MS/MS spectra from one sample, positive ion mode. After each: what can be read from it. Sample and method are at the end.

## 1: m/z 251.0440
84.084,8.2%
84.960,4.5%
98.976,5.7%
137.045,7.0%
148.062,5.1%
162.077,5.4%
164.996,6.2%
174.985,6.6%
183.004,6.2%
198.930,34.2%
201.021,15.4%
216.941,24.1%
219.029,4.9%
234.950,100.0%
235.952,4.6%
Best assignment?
Likely inorganic or metal-containing ion. Retention time: 0.7 min.

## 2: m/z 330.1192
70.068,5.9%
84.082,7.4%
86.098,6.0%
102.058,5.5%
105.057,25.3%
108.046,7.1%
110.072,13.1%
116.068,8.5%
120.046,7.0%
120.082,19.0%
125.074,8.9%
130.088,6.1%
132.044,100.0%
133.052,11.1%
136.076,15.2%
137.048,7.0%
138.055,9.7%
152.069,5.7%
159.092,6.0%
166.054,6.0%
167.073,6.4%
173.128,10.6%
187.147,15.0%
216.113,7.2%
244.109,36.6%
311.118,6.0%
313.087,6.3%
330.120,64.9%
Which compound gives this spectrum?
Low-mass fragments fit 136.076 C8H10NO+, 84.082 C5H10N+. Commonly read as 136.076 (tyrosine immonium), though other structures fit. Retention time: 3.2 min.

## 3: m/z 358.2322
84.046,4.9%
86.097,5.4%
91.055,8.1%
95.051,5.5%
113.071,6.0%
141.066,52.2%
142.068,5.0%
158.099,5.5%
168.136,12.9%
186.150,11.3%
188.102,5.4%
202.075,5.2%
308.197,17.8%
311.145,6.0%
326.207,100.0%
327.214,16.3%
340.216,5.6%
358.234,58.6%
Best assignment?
Tentative formulas, best first: C17H32N3O5+ 0.12. Losses from the precursor: CH4O to 326.207. Low-mass fragments fit 141.066 C6H9N2O2+, 113.071 C5H9N2O+, 91.055 C7H7+, 86.097 C5H12N+. Retention time: 4.2 min.

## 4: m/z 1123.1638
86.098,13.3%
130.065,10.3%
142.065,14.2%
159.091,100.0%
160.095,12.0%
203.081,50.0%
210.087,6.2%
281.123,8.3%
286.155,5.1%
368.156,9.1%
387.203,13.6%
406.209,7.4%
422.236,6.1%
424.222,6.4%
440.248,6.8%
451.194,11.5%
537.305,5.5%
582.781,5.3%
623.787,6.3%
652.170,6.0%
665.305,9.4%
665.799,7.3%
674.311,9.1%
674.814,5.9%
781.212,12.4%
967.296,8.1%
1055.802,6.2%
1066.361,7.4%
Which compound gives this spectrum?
Low-mass fragments fit 159.091 C10H11N2+, 142.065 C10H8N+, 130.065 C9H8N+. Commonly read as 159.091 (tryptophan immonium), though other structures fit. Retention time: 4.6 min.

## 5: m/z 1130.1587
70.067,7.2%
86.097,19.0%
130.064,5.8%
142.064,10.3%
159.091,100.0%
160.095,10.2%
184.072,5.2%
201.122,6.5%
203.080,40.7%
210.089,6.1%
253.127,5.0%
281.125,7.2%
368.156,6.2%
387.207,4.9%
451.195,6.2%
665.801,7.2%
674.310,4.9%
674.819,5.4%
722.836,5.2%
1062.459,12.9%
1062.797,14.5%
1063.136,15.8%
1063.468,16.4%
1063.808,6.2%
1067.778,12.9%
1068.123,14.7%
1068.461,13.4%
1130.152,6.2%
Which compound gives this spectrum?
Low-mass fragments fit 159.091 C10H11N2+, 130.064 C9H8N+, 86.097 C5H12N+. Commonly read as 159.091 (tryptophan immonium), though other structures fit. Retention time: 4.6 min.

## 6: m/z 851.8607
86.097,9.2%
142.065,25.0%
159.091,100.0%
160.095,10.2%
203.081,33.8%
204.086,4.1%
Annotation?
Low-mass fragments fit 159.091 C10H11N2+, 142.065 C10H8N+, 86.097 C5H12N+. Commonly read as 159.091 (tryptophan immonium), though other structures fit. Retention time: 4.6 min.

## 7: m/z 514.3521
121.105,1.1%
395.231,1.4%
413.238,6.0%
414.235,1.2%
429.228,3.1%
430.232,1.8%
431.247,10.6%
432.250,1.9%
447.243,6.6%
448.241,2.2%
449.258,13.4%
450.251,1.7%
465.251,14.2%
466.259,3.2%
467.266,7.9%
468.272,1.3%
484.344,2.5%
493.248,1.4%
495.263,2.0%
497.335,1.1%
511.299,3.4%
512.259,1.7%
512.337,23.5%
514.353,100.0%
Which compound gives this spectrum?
Best ion formula, uncertain: C31H48NO5+. Another ion of the same compound would help confirm this. Retention time: 5.8 min.

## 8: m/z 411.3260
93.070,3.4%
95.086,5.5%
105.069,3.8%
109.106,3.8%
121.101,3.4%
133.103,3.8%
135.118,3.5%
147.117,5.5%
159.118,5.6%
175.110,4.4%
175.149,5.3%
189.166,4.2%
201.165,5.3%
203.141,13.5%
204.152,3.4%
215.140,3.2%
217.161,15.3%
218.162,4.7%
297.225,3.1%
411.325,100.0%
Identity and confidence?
Best ion formula, uncertain: C28H43O2+. Retention time: 7.9 min.

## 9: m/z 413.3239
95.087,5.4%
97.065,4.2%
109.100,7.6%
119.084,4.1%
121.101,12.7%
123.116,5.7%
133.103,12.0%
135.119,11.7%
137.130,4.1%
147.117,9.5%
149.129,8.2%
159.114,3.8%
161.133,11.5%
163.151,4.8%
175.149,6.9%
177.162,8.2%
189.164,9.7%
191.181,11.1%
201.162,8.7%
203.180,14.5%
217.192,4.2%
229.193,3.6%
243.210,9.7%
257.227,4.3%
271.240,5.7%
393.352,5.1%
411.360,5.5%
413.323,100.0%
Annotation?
Low-mass fragments fit 161.133 C12H17+, 147.117 C11H15+, 121.101 C9H13+, 97.065 C6H9O+. Retention time: 8.3 min.

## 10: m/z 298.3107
88.077,3.5%
102.092,4.5% <C5H12NO+>
109.104,2.7%
130.123,3.7% <C7H16NO+>
184.889,5.0%
256.264,25.5% <C16H34NO+ (loss of C3H6)>
257.267,7.8%
298.311,100.0% <C19H40NO+ precursor>
Which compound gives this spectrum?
Likely formula C19H39NO ([M+H]+, ion C19H40NO+). Class: Fatty Acyls. Retention time: 8.7 min.
Chance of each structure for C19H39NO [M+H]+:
Hexadecanoic acid propylamide, CCCCCCCCCCCCCCCC(=O)NCCC 0.15
Palmitoylisopropylamide, CCCCCCCCCCCCCCCC(=O)NC(C)C 0.09
something else 0.76

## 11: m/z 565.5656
281.295,21.6% <C18H37N2+>
282.279,94.3% <C18H36NO+>
283.283,22.2%
299.305,22.3% <C18H39N2O+>
309.328,19.6% <C20H41N2+>
310.265,5.5%
310.309,100.0% <C20H40NO+>
311.314,27.2%
327.337,18.6% <C20H43N2O+>
328.340,6.5%
562.322,4.3%
563.372,13.9%
565.562,7.2% <C36H73N2O2+ precursor>
What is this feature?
[M+H]+ of C36H72N2O2; probably N-[2-(hexadecanoylamino)ethyl]octadecanamide, CCCCCCCCCCCCCCCCCC(=O)NCCNC(=O)CCCCCCCCCCCCCCC or a near isomer. Class: Fatty Acyls. Retention time: 8.7 min.
Chance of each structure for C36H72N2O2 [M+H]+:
N-[2-(hexadecanoylamino)ethyl]octadecanamide, CCCCCCCCCCCCCCCCCC(=O)NCCNC(=O)CCCCCCCCCCCCCCC 0.73
something else 0.27

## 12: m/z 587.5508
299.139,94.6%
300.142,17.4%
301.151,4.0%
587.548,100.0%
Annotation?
Best ion formula, uncertain: C36H72N2NaO2+. Another ion of the same compound would help confirm this. Retention time: 8.8 min.

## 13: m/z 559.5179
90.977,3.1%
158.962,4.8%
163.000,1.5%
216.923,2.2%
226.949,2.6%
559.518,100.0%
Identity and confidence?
The ion is C34H68N2NaO2+. Another ion of the same compound would help confirm this. Retention time: 10.9 min.

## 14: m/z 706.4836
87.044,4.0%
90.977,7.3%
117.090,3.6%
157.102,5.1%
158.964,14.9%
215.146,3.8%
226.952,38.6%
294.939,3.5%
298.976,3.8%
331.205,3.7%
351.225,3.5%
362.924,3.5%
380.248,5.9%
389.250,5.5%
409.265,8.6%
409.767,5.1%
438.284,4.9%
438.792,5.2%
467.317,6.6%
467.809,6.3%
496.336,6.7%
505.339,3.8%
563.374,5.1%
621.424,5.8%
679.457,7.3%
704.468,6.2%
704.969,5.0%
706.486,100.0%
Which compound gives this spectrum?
Low-mass fragments fit 157.102 C12H13+, 87.044 C4H7O2+. Retention time: 11.6 min.

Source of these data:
Organism: Mus musculus
Mass spectrometer: maXis
Preparation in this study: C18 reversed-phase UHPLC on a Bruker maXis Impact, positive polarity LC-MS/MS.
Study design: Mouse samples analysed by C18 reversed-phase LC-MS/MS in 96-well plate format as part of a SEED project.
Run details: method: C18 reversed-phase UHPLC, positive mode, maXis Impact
Study: SEED - select analysis files
